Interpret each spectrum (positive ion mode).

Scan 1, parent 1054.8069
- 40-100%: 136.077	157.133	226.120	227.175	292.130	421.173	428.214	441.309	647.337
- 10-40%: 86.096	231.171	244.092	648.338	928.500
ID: Low-mass fragments fit 86.096 C5H12N+. Formula: undetermined. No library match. Elutes at 279 s.

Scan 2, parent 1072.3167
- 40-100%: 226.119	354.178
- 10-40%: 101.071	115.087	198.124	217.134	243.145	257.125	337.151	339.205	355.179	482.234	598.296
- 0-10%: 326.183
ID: Low-mass fragments fit 115.087 C5H11N2O+, 101.071 C4H9N2O+. Formula: undetermined. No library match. Elutes at 273 s.

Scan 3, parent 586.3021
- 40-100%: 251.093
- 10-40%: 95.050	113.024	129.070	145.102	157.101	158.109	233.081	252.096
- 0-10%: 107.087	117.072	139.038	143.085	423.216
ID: Low-mass fragments fit 157.101 C12H13+, 129.070 C10H9+, 113.024 C5H5O3+, 95.050 C6H7O+. Formula: undetermined. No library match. Elutes at 274 s.

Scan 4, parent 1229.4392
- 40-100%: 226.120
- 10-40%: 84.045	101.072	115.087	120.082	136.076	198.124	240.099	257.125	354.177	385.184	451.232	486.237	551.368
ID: Low-mass fragments fit 136.076 C8H10NO+, 120.082 C8H10N+, 115.087 C5H11N2O+, 101.072 C4H9N2O+, 84.045 C4H6NO+. Formula: undetermined. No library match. Elutes at 278 s.

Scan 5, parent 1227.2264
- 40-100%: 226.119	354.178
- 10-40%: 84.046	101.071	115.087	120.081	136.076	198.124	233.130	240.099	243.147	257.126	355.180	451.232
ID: Low-mass fragments fit 136.076 C8H10NO+, 120.081 C8H10N+, 115.087 C5H11N2O+, 101.071 C4H9N2O+. Formula: undetermined. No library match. Elutes at 275 s.

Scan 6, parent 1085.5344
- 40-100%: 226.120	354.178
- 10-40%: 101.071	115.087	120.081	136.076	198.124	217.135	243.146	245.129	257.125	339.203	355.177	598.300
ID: Low-mass fragments fit 136.076 C8H10NO+, 120.081 C8H10N+, 115.087 C5H11N2O+, 101.071 C4H9N2O+. Formula: undetermined. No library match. Elutes at 274 s.

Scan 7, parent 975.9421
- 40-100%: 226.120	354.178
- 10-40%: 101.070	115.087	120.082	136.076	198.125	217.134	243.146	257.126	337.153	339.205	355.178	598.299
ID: Low-mass fragments fit 136.076 C8H10NO+, 120.082 C8H10N+, 115.087 C5H11N2O+. Formula: undetermined. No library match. Elutes at 275 s.

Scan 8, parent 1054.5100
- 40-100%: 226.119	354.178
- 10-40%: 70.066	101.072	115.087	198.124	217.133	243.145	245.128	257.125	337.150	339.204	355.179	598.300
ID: Low-mass fragments fit 115.087 C5H11N2O+, 101.072 C4H9N2O+, 70.066 C4H8N+. Formula: undetermined. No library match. Elutes at 273 s.

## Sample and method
Source given for the study: food metagenome
Mass spectrometer: maXis
Preparation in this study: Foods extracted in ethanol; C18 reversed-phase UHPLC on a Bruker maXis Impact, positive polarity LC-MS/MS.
Run details: material: food; method: C18 RP-UHPLC, positive mode, maXis Impact; extract: ethanol; dose: 10x dilution
Project: FOOD Project - Plate 1
MassIVE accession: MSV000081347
